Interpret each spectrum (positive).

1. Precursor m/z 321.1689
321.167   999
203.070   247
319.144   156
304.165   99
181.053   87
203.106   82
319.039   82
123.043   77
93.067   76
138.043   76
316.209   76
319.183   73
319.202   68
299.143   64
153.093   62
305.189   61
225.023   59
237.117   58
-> Best ion formula, uncertain: C18H25O5+. Eluted at 229 s.

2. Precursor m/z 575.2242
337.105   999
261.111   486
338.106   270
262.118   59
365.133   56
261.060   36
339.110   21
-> Ion C31H36NaO9+, likely [M+Na]+ of C31H36O9; structure open. A better scan would help confirm this. Eluted at 241 s.
Assigned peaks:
m/z 365.133 C20H22NaO5+

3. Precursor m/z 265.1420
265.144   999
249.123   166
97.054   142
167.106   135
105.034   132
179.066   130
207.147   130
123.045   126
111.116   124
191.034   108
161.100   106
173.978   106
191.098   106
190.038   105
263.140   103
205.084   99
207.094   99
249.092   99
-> Best ion formula, uncertain: C15H21O4+. A better scan would help confirm this. Eluted at 222 s.

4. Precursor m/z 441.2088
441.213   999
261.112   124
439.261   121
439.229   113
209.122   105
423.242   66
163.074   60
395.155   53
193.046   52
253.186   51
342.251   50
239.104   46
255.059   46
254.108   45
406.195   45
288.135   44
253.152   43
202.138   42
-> Best ion formula, uncertain: C20H34NaO9+. Another ion of the same compound would help confirm this. Eluted at 245 s.

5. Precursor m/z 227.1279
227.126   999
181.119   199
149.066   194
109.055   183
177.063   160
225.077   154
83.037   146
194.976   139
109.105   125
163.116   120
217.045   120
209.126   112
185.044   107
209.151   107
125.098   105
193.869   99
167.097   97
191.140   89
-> Ion formula C12H19O4+; adduct and structure open. A better scan would help confirm this. Eluted at 222 s.

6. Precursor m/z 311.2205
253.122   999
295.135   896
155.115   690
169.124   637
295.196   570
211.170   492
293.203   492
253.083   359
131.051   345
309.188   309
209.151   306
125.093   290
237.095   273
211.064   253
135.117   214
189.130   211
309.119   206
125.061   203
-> Best ion formula, uncertain: C18H31O4+. A better scan would help confirm this. Some main peaks are unassigned, so the spectrum may be mixed. Eluted at 232 s.

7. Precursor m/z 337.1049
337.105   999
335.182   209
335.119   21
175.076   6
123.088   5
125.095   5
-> Best ion formula, uncertain: C18H18NaO5+. Another ion of the same compound would help confirm this. Eluted at 232 s.

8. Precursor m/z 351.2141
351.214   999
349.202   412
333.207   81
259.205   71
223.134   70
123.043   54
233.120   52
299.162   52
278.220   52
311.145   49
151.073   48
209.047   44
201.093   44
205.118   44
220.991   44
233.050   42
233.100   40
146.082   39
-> Best ion formula, uncertain: C20H31O5+. A better scan would help confirm this. Eluted at 238 s.

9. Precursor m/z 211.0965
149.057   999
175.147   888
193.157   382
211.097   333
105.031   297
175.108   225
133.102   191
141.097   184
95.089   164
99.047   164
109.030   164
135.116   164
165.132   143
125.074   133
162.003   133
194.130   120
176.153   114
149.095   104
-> Best ion formula, uncertain: C11H15O4+. Some main peaks are unassigned, so the spectrum may be mixed. Eluted at 234 s.

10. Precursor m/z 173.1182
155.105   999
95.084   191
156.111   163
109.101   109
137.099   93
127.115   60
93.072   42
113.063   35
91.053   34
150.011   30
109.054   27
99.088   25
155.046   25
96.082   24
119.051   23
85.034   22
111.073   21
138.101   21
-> Best ion formula, uncertain: C9H17O3+. A better scan would help confirm this. Eluted at 225 s.

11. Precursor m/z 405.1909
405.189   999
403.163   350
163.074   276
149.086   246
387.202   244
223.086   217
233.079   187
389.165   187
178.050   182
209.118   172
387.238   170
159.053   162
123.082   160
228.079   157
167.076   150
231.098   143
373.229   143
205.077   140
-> Best ion formula, uncertain: C22H29O7+. This spectrum alone may not be enough to confirm it. Some main peaks are unassigned, so the spectrum may be mixed. Eluted at 235 s.

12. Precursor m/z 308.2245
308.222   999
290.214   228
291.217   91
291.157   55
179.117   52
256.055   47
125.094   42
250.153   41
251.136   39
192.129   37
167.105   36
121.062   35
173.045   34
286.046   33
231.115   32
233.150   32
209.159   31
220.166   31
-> Best ion formula, uncertain: C18H30NO3+. A better scan would help confirm this. Eluted at 224 s.

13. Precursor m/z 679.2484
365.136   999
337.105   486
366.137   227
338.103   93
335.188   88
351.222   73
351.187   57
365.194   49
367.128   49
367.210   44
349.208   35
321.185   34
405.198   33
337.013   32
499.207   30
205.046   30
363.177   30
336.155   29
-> Best ion formula, uncertain: C35H35N8O5S+. A better scan would help confirm this. Eluted at 228 s.
Possible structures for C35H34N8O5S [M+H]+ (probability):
[C-]#[N+]C(=Cc1cc2c(s1)-c1ccc(N(C)CCOC(=O)NCc3ccc(COc4nc(N)nc5nc[nH]c45)cc3)cc1C2(C)C)C(=O)OC, p=18%
COC(=O)C(C#N)=Cc1cc2c(s1)-c1ccc(N(C)CCOC(=O)NCc3ccc(COc4nc(N)nc5nc[nH]c45)cc3)cc1C2(C)C, p=10%
not listed, p=72%

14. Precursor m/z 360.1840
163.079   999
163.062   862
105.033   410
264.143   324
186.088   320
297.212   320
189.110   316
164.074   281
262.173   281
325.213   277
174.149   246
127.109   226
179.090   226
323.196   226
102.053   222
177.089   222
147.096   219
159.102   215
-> Unknown. Eluted at 233 s.

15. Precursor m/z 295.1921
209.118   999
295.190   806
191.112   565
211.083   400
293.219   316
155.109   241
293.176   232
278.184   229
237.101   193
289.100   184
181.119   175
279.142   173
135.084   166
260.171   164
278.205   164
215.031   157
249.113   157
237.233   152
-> Best ion formula, uncertain: C17H27O4+. A better scan would help confirm this. Some main peaks are unassigned, so the spectrum may be mixed. Eluted at 231 s.

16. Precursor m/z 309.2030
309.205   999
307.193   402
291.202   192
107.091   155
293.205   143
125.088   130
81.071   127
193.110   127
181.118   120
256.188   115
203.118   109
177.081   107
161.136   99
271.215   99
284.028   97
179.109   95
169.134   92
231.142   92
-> Best ion formula, uncertain: C18H29O4+. A better scan would help confirm this. Eluted at 241 s.

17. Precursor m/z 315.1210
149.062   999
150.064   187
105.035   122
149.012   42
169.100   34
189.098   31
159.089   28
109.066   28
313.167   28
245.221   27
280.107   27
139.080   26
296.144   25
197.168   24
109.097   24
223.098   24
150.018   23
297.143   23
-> Best ion formula, uncertain: C18H19O5+. A better scan would help confirm this. Some main peaks are unassigned, so the spectrum may be mixed. Eluted at 247 s.

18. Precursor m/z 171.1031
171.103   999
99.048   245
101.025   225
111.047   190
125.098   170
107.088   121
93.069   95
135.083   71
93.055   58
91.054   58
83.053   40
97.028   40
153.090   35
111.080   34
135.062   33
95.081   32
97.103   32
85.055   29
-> Ion formula C9H15O3+; adduct and structure open. A better scan would help confirm this. Eluted at 243 s.

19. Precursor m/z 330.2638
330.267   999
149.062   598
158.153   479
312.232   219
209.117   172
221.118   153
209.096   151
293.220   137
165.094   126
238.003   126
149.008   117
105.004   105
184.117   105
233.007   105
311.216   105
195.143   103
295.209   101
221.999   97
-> Best ion formula, uncertain: C18H36NO4+. A better scan would help confirm this. Eluted at 238 s.

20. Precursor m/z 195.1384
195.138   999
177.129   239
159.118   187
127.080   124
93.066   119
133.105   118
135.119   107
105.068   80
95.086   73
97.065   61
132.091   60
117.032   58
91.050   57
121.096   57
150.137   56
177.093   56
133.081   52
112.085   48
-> Ion formula C12H19O2+; adduct and structure open. Eluted at 250 s.

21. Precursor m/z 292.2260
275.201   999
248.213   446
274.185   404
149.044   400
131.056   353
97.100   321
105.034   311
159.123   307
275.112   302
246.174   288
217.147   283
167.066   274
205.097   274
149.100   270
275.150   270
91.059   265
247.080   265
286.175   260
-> Precursor loses NH3 to 275.201. Fragments with one fitting formula: 97.100 C7H13+. Eluted at 237 s.

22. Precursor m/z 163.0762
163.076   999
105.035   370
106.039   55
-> Best ion formula, uncertain: C10H11O2+. Possibly formed in the source. Eluted at 246 s.
Assigned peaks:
m/z 105.035 C7H5O+ loss of C3H6O
m/z 163.076 C10H11O2+ precursor

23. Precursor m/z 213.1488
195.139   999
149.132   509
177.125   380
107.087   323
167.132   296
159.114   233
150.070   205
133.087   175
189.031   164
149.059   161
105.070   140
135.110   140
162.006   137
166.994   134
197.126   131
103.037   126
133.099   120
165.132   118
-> Ion C12H21O3+, likely [M+H]+ of C12H20O3; structure open. Eluted at 251 s.

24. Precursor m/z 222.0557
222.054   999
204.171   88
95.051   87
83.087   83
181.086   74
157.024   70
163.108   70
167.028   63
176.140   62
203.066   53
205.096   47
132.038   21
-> Ion formula C9H13NNaO2S+; adduct and structure open. Another ion of the same compound would help confirm this. Eluted at 229 s.

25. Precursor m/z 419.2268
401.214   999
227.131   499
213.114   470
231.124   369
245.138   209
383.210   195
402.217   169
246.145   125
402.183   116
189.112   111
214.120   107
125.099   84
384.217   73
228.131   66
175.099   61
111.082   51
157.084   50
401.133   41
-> Best ion formula, uncertain: C20H35O9+. Eluted at 247 s.
Assigned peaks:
m/z 111.082 C7H11O+
m/z 189.112 C9H17O4+
m/z 213.114 C11H17O4+
m/z 231.124 C11H19O5+
m/z 245.138 C12H21O5+
m/z 383.210 C20H31O7+ loss of 2 H2O
m/z 401.214 C20H33O8+ loss of H2O

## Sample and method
Species: Homo sapiens
MS platform: maXis
This injection: extract: 80% methanol; method: reverse phase C18, positive ESI, maXis II; material: skin swab; treatment: decomposition of donor body outdoors; clinical group: deceased
Title: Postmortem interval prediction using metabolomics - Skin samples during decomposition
